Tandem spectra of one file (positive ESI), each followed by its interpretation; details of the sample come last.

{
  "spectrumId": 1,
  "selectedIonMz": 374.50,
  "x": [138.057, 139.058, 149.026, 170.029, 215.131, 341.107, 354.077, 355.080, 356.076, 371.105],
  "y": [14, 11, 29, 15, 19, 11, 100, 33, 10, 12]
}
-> Reads as siloxane background ion. A better scan would help confirm this. Estimated probability 0.93. RT = 10.9 min

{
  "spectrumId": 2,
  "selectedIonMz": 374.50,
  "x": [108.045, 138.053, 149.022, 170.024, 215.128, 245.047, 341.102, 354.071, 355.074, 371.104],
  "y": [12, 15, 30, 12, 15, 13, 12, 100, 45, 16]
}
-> Reads as siloxane background ion. A better scan would help confirm this. Estimated probability 0.93. RT = 10.9 min

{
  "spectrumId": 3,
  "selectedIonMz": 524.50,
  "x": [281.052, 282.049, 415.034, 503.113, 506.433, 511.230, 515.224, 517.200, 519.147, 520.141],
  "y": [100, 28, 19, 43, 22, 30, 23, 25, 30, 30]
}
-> Reads as siloxane background ion. A better scan would help confirm this. Estimated probability 0.93. RT = 10.9 min

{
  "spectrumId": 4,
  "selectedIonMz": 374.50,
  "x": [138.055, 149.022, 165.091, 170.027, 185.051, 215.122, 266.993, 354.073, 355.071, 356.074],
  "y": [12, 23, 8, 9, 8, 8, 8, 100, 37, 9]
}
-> Reads as siloxane background ion. A better scan would help confirm this. Estimated probability 0.93. RT = 10.9 min

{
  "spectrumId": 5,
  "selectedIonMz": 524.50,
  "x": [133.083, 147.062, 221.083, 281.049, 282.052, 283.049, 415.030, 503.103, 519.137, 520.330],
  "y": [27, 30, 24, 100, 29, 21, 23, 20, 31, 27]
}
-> Reads as siloxane background ion. A better scan would help confirm this. Estimated probability 0.93. RT = 10.9 min

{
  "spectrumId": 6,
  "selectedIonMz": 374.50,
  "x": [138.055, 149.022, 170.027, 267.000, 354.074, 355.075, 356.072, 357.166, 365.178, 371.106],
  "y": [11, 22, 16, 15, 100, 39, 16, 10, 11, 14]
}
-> Reads as siloxane background ion. A better scan would help confirm this. Estimated probability 0.93. RT = 10.9 min

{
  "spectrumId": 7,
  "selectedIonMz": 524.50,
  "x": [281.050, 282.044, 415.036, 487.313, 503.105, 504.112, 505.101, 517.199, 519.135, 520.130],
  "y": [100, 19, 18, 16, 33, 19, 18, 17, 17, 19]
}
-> Reads as siloxane background ion. A better scan would help confirm this. Estimated probability 0.93. RT = 10.9 min

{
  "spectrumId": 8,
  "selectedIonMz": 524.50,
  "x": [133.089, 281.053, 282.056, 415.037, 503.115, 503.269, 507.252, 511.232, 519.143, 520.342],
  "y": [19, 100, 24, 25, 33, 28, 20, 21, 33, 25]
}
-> Reads as siloxane background ion. A better scan would help confirm this. Estimated probability 0.93. RT = 10.9 min

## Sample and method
Sample origin: Homo sapiens
Mass spectrometer: TripleTOF 5600+
Clinical group: NASH without carcinoma
Method: SWATH positive mode
Material: serum
Project: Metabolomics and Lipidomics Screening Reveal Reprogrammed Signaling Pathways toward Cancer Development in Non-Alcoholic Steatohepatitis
